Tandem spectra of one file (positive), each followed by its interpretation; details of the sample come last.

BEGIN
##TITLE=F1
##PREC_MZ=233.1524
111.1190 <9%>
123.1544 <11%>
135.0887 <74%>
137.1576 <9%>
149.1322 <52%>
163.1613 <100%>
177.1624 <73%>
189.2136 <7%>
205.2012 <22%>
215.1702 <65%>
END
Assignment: Ion formula probably C15H21O2+. Some main peaks are unassigned, so the spectrum may be mixed. Retention time: 12.2 min.

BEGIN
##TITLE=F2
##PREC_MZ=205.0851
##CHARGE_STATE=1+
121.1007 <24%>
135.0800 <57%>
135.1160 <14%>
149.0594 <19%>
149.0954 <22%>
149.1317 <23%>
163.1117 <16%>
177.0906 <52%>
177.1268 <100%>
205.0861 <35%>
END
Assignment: Ion formula probably C12H13O3+. Estimated probability 0.71. Retention time: 12.2 min.
Fragment ions: 121.1007 C9H13+ (C3O3 lost) | 135.0800 C9H11O+ (C3H2O2 lost) | 149.0594 C9H9O2+ (C3H4O lost) | 149.0954 C10H13O+ (C2O2 lost) | 177.0906 C11H13O2+ (CO lost) | 205.0861 C12H13O3+ precursor

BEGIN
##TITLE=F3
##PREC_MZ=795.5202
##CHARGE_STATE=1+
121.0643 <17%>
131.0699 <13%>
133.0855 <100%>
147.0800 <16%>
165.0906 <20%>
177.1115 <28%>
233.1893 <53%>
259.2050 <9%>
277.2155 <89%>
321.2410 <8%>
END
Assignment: Small ions: 133.0855 C6H13O3+, 131.0699 C6H11O3+, 121.0643 C8H9O+. No confident formula. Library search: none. Retention time: 12.2 min.

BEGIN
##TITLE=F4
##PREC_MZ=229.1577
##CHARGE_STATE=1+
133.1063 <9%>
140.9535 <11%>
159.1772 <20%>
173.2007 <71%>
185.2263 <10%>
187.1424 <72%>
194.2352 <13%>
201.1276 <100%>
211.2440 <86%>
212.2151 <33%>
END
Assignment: Neutral losses: C2H4 to 201.1276. No confident formula. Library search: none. Retention time: 12.3 min.

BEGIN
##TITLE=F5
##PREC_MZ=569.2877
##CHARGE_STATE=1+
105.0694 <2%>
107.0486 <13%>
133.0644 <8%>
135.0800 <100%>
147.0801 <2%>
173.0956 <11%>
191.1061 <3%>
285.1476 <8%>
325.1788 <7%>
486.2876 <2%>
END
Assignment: Tentatively CC(C)(c1ccc(O)cc1)c1ccc(OCC(O)COc2ccc(C(C)(C)c3ccc(OCC4CO4)cc3)cc2)cc1 or a related isomer (C36H40O6, [M+H]+). Likely class: Benzene and substituted derivatives. Estimated probability 0.51. Retention time: 12.3 min.
Fragment ions: 107.0486 C7H7O+ | 133.0644 C9H9O+ | 135.0800 C9H11O+ | 173.0956 C12H13O+ | 285.1476 C18H21O3+ | 325.1788 C21H25O3+
Possible structures for C36H40O6 [M+H]+ (probability): CC1(C)c2ccc(cc2)OCC(O)COc2ccc(cc2)C(C)(C)c2ccc(cc2)OCC(O)COc2ccc1cc2 (0.30) | CC(C)(c1ccc(O)cc1)c1ccc(OCC(O)COc2ccc(C(C)(C)c3ccc(OCC4CO4)cc3)cc2)cc1 (0.25) | other (0.45)

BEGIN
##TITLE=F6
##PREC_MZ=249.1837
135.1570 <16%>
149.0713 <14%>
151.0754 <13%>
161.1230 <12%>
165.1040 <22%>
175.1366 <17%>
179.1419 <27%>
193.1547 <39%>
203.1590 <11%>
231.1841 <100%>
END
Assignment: Ion formula probably C16H25O2+. A better scan would help confirm this. Some main peaks are unassigned, so the spectrum may be mixed. Retention time: 12.3 min.

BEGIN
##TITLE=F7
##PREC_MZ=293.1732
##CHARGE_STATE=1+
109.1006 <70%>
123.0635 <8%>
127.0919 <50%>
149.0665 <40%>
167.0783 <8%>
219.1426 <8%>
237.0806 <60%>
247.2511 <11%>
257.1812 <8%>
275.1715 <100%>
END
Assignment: The ion is C17H25O4+. A better scan would help confirm this. Some main peaks are unassigned, so the spectrum may be mixed. Retention time: 12.3 min.

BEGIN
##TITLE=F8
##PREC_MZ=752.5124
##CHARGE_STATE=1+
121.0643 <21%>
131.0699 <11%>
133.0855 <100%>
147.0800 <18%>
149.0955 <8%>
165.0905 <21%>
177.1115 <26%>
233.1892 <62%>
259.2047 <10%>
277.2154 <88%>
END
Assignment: Tentatively CC(C)(C)CC(C)(C)c1ccc(OCCOCCOCCOCCOCCOCCOCCOCCOCCOCCOCCOCCO)cc1 or a related isomer (C38H70O13, [M+NH4]+). Estimated probability 0.51. Retention time: 12.4 min.
Fragment ions: 121.0643 C8H9O+ | 131.0699 C6H11O3+ | 133.0855 C6H13O3+ | 147.0800 C10H11O+ | 149.0955 C10H13O+ | 165.0905 C10H13O2+ | 177.1115 C8H17O4+ | 233.1892 C16H25O+ | 259.2047 C18H27O+ | 277.2154 C18H29O2+
Possible structures for C38H70O13 [M+NH4]+ (probability): CC(C)(C)CC(C)(C)c1ccc(OCCOCCOCCOCCOCCOCCOCCOCCOCCOCCOCCOCCO)cc1 (0.25) | CCCCCCCCc1ccc(OCCOCCOCCOCCOCCOCCOCCOCCOCCOCCOCCOCCO)cc1 (0.17) | other (0.58)

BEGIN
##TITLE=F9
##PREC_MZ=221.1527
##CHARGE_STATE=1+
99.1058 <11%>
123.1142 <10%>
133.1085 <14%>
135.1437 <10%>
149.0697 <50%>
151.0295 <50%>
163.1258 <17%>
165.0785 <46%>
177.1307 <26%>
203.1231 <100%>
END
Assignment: The ion is C14H21O2+. A better scan would help confirm this. Some main peaks are unassigned, so the spectrum may be mixed. Retention time: 12.4 min.

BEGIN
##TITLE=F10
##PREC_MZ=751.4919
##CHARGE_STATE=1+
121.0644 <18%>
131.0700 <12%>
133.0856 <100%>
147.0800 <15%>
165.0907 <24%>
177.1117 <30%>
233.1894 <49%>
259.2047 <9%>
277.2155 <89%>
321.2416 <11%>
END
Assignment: Small ions: 133.0856 C6H13O3+, 131.0700 C6H11O3+, 121.0644 C8H9O+. Ranked ion formulas (unconfirmed): C42H71O11+, score 0.12. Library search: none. Retention time: 12.4 min.

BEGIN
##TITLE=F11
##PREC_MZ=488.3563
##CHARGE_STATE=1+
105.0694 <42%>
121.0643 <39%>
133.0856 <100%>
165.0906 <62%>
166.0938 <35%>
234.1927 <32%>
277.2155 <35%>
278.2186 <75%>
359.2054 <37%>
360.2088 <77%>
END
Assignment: [M+NH4]+ of C26H46O7; best candidate, uncertain: CC(C)(C)CC(C)(C)c1ccc(OCCOCCOCCOCCOCCOCCO)cc1. Likely class: Benzene and substituted derivatives. Estimated probability 0.64. Retention time: 12.4 min.
Fragment ions: 105.0694 C8H9+ | 121.0643 C8H9O+ | 165.0906 C10H13O2+ | 359.2054 C18H31O7+
Possible structures for C26H46O7 [M+NH4]+ (probability): CC(C)(C)CC(C)(C)c1ccc(OCCOCCOCCOCCOCCOCCO)cc1 (0.64) | other (0.36)

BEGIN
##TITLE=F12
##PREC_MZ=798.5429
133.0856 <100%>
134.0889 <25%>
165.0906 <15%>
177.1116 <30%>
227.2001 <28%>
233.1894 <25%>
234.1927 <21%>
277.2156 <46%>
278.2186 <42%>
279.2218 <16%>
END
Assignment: Ion formula probably C40H78NO14+. The selected precursor is its M+2 isotope peak. Estimated probability 0.56. Retention time: 12.5 min.

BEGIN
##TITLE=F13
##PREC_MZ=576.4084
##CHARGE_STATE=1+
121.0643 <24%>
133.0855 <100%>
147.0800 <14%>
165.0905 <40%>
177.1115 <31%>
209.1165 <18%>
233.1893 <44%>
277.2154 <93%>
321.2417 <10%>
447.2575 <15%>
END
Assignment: [M+NH4]+ of C30H54O9; best candidate, uncertain: Anapoe-X-114, CC(C)(C)CC(C)(C)c1ccc(OCCOCCOCCOCCOCCOCCOCCOCCO)cc1. Likely class: Benzene and substituted derivatives. Estimated probability 0.61. Retention time: 12.5 min.
Fragment ions: 121.0643 C8H9O+ | 133.0855 C6H13O3+ | 147.0800 C10H11O+ | 165.0905 C10H13O2+ | 177.1115 C8H17O4+ | 209.1165 C12H17O3+ | 233.1893 C16H25O+ | 277.2154 C18H29O2+ | 447.2575 C22H39O9+
Possible structures for C30H54O9 [M+NH4]+ (probability): Anapoe-X-114, CC(C)(C)CC(C)(C)c1ccc(OCCOCCOCCOCCOCCOCCOCCOCCO)cc1 (0.61) | other (0.39)

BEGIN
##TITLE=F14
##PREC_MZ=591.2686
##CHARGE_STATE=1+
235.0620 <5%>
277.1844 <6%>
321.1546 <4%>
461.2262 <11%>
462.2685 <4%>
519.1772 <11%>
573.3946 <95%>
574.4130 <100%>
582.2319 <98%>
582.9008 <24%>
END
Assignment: Ion formula probably C36H40NaO6+. Another ion of the same compound would help confirm this. Some main peaks are unassigned, so the spectrum may be mixed. Retention time: 12.5 min.

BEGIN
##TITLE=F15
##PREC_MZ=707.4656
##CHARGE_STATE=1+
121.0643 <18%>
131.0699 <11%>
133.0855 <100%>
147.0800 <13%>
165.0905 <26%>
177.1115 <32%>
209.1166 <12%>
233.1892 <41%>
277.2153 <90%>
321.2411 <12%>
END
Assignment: Small ions: 133.0855 C6H13O3+, 131.0699 C6H11O3+, 121.0643 C8H9O+. Ranked ion formulas (unconfirmed): C35H67N2O12+, score 0.14; C47H63O5+, score 0.10. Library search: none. Retention time: 12.5 min.

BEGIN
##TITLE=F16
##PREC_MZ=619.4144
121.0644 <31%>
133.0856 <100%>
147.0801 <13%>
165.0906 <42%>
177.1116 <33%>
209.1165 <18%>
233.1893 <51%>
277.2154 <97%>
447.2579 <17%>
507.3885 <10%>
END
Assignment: Small ions: 133.0856 C6H13O3+, 121.0644 C8H9O+. Ranked ion formulas (unconfirmed): C31H59N2O10+, score 0.17; C36H59O8+, score 0.10. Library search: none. Retention time: 12.5 min.

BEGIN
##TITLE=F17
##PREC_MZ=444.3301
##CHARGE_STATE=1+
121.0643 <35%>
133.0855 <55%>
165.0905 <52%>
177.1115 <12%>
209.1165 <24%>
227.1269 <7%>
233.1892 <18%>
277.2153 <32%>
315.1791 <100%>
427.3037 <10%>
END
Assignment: [M+NH4]+ of C24H42O6, probably CC(C)(C)CC(C)(C)c1ccc(OCCOCCOCCOCCOCCO)cc1. Likely class: Benzene and substituted derivatives. Estimated probability 0.71. Retention time: 12.6 min.
Fragment ions: 121.0643 C8H9O+ | 165.0905 C10H13O2+ | 209.1165 C12H17O3+ | 227.1269 C12H19O4+ | 233.1892 C16H25O+ from *CCOc1ccc(C(C)(C)CC(C)(C)C)cc1 | 315.1791 C16H27O6+ from *c1ccc(OCCOCCOCCOCCOCCO)cc1 | 427.3037 C24H43O6+ (NH3 lost)
Possible structures for C24H42O6 [M+NH4]+ (probability): CC(C)(C)CC(C)(C)c1ccc(OCCOCCOCCOCCOCCO)cc1 (0.71) | CCCCCC(C)(C)c1ccc(OCCOCCOCCOCCOCCO)cc1 (0.04) | other (0.25)

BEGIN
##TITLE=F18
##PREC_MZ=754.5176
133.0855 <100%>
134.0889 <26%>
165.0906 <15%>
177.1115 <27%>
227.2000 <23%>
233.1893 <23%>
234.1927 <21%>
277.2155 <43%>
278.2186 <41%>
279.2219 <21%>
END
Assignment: Small ions: 133.0855 C6H13O3+. No confident formula. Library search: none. Retention time: 12.6 min.

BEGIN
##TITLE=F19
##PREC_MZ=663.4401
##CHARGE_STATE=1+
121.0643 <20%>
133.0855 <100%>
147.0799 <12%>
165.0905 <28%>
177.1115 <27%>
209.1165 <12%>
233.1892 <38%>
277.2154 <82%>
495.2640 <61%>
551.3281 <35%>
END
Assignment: Small ions: 133.0855 C6H13O3+, 121.0643 C8H9O+. Ranked ion formulas (unconfirmed): C33H63N2O11+, score 0.11. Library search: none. Retention time: 12.6 min.

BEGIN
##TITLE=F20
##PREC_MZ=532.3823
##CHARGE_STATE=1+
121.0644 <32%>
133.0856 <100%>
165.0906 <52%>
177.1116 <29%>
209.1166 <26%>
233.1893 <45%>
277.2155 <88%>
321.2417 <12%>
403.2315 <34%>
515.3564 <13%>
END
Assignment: [M+NH4]+ of C28H50O8, probably CC(C)(C)CC(C)(C)c1ccc(OCCOCCOCCOCCOCCOCCOCCO)cc1. Estimated probability 0.74. Retention time: 12.7 min.
Fragment ions: 121.0644 C8H9O+ | 165.0906 C10H13O2+ | 209.1166 C12H17O3+ | 233.1893 C16H25O+ from *CCOc1ccc(C(C)(C)CC(C)(C)C)cc1 | 277.2155 C18H29O2+ from *CCOCCOc1ccc(C(C)(C)CC(C)(C)C)cc1 | 403.2315 C20H35O8+ from *c1ccc(OCCOCCOCCOCCOCCOCCOCCO)cc1 | 515.3564 C28H51O8+ (NH3 lost)
Possible structures for C28H50O8 [M+NH4]+ (probability): CC(C)(C)CC(C)(C)c1ccc(OCCOCCOCCOCCOCCOCCOCCO)cc1 (0.74) | other (0.26)

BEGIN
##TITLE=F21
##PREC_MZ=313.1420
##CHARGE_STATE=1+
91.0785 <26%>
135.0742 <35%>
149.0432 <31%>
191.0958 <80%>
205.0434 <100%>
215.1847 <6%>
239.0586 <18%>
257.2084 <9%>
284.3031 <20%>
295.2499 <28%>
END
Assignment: The ion is C19H21O4+. A better scan would help confirm this. Some main peaks are unassigned, so the spectrum may be mixed. Retention time: 12.7 min.

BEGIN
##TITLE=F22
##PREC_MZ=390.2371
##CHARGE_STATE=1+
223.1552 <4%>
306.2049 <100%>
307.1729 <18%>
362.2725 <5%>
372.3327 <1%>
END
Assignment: Ranked ion formulas (unconfirmed): C21H32N3O4+, score 0.14. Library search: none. Retention time: 12.8 min.

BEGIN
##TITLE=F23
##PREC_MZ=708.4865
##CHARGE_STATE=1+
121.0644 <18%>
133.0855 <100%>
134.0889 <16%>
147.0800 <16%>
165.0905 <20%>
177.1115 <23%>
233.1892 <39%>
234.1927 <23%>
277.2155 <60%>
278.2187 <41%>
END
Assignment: Tentatively CCCCCCCCc1ccc(OCCOCCOCCOCCOCCOCCOCCOCCOCCOCCOCCO)cc1 or a related isomer (C36H66O12, [M+NH4]+). Estimated probability 0.51. Retention time: 12.8 min.
Fragment ions: 121.0644 C8H9O+ | 133.0855 C6H13O3+ | 147.0800 C10H11O+ | 165.0905 C10H13O2+ | 177.1115 C8H17O4+ | 233.1892 C16H25O+ | 277.2155 C18H29O2+
Possible structures for C36H66O12 [M+NH4]+ (probability): CCCCCCCCc1ccc(OCCOCCOCCOCCOCCOCCOCCOCCOCCOCCOCCO)cc1 (0.21) | Octoxynol-11, CC(C)(C)CC(C)(C)c1ccc(OCCOCCOCCOCCOCCOCCOCCOCCOCCOCCOCCO)cc1 (0.19) | other (0.60)

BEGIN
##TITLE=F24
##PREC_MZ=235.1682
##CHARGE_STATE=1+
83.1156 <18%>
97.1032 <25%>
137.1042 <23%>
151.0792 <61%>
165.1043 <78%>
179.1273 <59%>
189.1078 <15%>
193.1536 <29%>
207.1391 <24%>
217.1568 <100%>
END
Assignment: The ion is C15H23O2+. Some main peaks are unassigned, so the spectrum may be mixed. Retention time: 12.8 min.

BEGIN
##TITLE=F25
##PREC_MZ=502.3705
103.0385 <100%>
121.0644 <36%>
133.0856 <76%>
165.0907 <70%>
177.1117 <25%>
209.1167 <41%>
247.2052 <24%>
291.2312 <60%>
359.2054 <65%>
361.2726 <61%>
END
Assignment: Tentatively CCCCCCCCCc1ccc(OCCOCCOCCOCCOCCOCCO)cc1 or a related isomer (C27H48O7, [M+NH4]+). Estimated probability 0.51. Retention time: 12.8 min.
Fragment ions: 103.0385 C4H7O3+ | 121.0644 C8H9O+ | 165.0907 C10H13O2+ | 209.1167 C12H17O3+ | 247.2052 C17H27O+ | 359.2054 C18H31O7+
Possible structures for C27H48O7 [M+NH4]+ (probability): CCCCCCCCCc1ccc(OCCOCCOCCOCCOCCOCCO)cc1 (0.21) | CCCCCCC(C)(C)c1ccc(OCCOCCOCCOCCOCCOCCO)cc1 (0.09) | other (0.70)

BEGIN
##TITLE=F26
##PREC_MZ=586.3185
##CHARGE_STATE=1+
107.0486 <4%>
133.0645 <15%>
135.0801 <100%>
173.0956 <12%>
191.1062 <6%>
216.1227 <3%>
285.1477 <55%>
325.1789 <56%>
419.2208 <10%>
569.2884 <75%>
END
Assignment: Small ions: 135.0801 C9H11O+. No confident formula. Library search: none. Retention time: 12.9 min.

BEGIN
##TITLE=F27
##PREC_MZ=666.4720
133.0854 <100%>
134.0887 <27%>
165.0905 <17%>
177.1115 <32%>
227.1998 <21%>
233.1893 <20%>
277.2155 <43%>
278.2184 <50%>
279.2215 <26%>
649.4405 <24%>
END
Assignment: Small ions: 133.0854 C6H13O3+. No confident formula. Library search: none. Retention time: 12.9 min.

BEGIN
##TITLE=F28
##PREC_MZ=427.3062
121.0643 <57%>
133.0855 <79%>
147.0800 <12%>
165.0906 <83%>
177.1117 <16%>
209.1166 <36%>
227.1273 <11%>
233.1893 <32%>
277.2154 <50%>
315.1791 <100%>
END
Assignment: [M+H]+ of C24H42O6; best candidate, uncertain: CC(C)(C)CC(C)(C)c1ccc(OCCOCCOCCOCCOCCO)cc1. Likely class: Benzene and substituted derivatives. Estimated probability 0.69. Retention time: 12.9 min.
Fragment ions: 121.0643 C8H9O+ | 147.0800 C10H11O+ | 165.0906 C10H13O2+ | 209.1166 C12H17O3+ | 227.1273 C12H19O4+ | 233.1893 C16H25O+ | 277.2154 C18H29O2+ | 315.1791 C16H27O6+
Possible structures for C24H42O6 [M+H]+ (probability): CC(C)(C)CC(C)(C)c1ccc(OCCOCCOCCOCCOCCO)cc1 (0.69) | CCCCCC(C)(C)c1ccc(OCCOCCOCCOCCOCCO)cc1 (0.04) | other (0.27)

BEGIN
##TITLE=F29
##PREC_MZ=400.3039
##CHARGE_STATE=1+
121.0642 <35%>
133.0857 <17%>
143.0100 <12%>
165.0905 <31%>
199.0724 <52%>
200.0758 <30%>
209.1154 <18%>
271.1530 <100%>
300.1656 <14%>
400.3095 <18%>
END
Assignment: [M+NH4]+ of C22H38O5, probably Triton X-45(n=4), CC(C)(C)CC(C)(C)c1ccc(OCCOCCOCCOCCO)cc1. Likely class: Benzene and substituted derivatives. Estimated probability 0.71. Retention time: 13.0 min.
Fragment ions: 121.0642 C8H9O+ | 165.0905 C10H13O2+ | 209.1154 C12H17O3+ | 271.1530 C14H23O5+ from *c1ccc(OCCOCCOCCOCCO)cc1
Possible structures for C22H38O5 [M+NH4]+ (probability): Triton X-45(n=4), CC(C)(C)CC(C)(C)c1ccc(OCCOCCOCCOCCO)cc1 (0.71) | other (0.29)

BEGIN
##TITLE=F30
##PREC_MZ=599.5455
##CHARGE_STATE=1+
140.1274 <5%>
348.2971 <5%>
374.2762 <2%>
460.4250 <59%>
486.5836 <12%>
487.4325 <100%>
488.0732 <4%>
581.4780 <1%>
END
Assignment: Likely formula C35H66N8 ([M+H]+, ion C35H67N8+). A better scan would help confirm this. Estimated probability 0.80. Retention time: 13.0 min.
Fragment ions: 460.4250 C27H52N6+• | 487.4325 C28H53N7+•
Possible structures for C35H66N8 [M+H]+ (probability): CC(C)(C)CC(C)(C)Nc1nc2nc(n1)N(C1CC(C)(C)NC(C)(C)C1)CCCCCCN2C1CC(C)(C)NC(C)(C)C1 (0.20) | Cc1nc(NC2CCCCC2)nc(N(CCCCCCN(C)C2CC(C)(C)NC(C)(C)C2)C2CC(C)(C)NC(C)(C)C2)n1 (0.05) | other (0.75)

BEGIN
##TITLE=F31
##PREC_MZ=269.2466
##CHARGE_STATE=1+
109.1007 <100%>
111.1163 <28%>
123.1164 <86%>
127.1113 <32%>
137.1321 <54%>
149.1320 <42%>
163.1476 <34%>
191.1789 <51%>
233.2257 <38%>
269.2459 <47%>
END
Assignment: Likely formula C17H32O2 ([M+H]+, ion C17H33O2+). Estimated probability 0.85. Retention time: 13.0 min.
Fragment ions: 109.1007 C8H13+ | 111.1163 C8H15+ | 123.1164 C9H15+ | 127.1113 C8H15O+ | 137.1321 C10H17+ | 191.1789 C14H23+ (C3H10O2 lost) | 233.2257 C17H29+ (2 H2O lost) | 269.2459 C17H33O2+ precursor

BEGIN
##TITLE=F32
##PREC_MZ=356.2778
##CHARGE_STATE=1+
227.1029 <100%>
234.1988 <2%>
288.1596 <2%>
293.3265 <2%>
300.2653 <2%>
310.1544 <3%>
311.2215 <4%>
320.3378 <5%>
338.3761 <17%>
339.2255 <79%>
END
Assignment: The ion is C20H38NO4+. A better scan would help confirm this. Some main peaks are unassigned, so the spectrum may be mixed. Retention time: 13.1 min.

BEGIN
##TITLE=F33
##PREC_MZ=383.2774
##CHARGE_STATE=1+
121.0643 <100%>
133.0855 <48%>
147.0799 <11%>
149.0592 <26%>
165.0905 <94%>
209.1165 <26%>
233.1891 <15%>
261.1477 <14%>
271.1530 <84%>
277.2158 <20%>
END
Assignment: [M+H]+ of C22H38O5, probably Triton X-45(n=4), CC(C)(C)CC(C)(C)c1ccc(OCCOCCOCCOCCO)cc1. Likely class: Benzene and substituted derivatives. Estimated probability 0.75. Retention time: 13.1 min.
Fragment ions: 121.0643 C8H9O+ | 147.0799 C10H11O+ | 149.0592 C9H9O2+ | 165.0905 C10H13O2+ | 209.1165 C12H17O3+ | 233.1891 C16H25O+ from *CCOc1ccc(C(C)(C)CC(C)(C)C)cc1 | 271.1530 C14H23O5+ from *c1ccc(OCCOCCOCCOCCO)cc1 | 277.2158 C18H29O2+ from *CCOCCOc1ccc(C(C)(C)CC(C)(C)C)cc1
Possible structures for C22H38O5 [M+H]+ (probability): Triton X-45(n=4), CC(C)(C)CC(C)(C)c1ccc(OCCOCCOCCOCCO)cc1 (0.75) | other (0.25)

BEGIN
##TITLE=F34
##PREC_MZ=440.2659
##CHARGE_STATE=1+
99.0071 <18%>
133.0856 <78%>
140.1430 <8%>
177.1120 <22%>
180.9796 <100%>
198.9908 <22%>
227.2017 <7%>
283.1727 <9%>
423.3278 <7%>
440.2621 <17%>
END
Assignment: [M+NH4]+ of C20H38O7S; best candidate, uncertain: Docusate, CCCCC(CC)COC(=O)CC(C(=O)OCC(CC)CCCC)S(=O)(=O)O. Likely class: Fatty Acyls. Estimated probability 0.64. Retention time: 13.1 min.
Fragment ions: 99.0071 C4H3O3+ | 133.0856 C6H13O3+ | 177.1120 C8H17O4+ | 180.9796 C4H5O6S+ | 198.9908 C4H7O7S+ | 283.1727 C12H27O7+ | 440.2621 C20H42NO7S+ precursor
Possible structures for C20H38O7S [M+NH4]+ (probability): Docusate, CCCCC(CC)COC(=O)CC(C(=O)OCC(CC)CCCC)S(=O)(=O)O (0.64) | 1,4-dioctoxy-1,4-dioxobutane-2-sulfonic acid, CCCCCCCCOC(=O)CC(C(=O)OCCCCCCCC)S(=O)(=O)O (0.07) | 1,4-di(octan-3-yloxy)-1,4-dioxobutane-2-sulfonic acid, CCCCCC(CC)OC(=O)CC(C(=O)OC(CC)CCCCC)S(=O)(=O)O (0.04) | 4-hexadecoxy-4-oxo-3-sulfobutanoic acid, CCCCCCCCCCCCCCCCOC(=O)C(CC(=O)O)S(=O)(=O)O (0.04) | 1,4-di(octan-4-yloxy)-1,4-dioxobutane-2-sulfonic acid, CCCCC(CCC)OC(=O)CC(C(=O)OC(CCC)CCCC)S(=O)(=O)O (0.03) | other (0.18)

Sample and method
Sample origin: Homo sapiens
Acquired on: LTQ Orbitrap Velos
Preparation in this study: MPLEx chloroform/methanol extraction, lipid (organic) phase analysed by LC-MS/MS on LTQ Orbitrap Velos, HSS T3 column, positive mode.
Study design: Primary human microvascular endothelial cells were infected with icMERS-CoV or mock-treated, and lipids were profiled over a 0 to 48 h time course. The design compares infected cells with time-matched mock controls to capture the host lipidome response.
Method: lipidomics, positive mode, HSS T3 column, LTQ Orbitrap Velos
Time: 36 h
Extract: MPLEx chloroform phase (lipids)
Treatment: mock infection
Material: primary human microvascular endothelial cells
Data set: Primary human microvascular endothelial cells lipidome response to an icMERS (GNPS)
Keywords: omics, lipidomics, MERS-CoV
